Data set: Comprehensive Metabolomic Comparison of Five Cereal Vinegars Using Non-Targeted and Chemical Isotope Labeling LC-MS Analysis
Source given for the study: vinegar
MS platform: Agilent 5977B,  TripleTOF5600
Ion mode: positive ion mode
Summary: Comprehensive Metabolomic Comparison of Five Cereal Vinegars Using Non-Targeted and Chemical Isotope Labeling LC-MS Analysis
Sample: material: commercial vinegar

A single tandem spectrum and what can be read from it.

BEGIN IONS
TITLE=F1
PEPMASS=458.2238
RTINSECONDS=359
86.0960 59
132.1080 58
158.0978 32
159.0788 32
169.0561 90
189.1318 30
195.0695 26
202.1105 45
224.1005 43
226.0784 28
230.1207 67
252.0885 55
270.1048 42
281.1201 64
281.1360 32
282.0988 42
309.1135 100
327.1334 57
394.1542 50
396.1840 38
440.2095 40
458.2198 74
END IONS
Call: Small ions: 158.0978 C11H12N+, 86.0960 C5H12N+. Possible markers: 86.0960 (leucine or isoleucine immonium). No formula scored well. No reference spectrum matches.
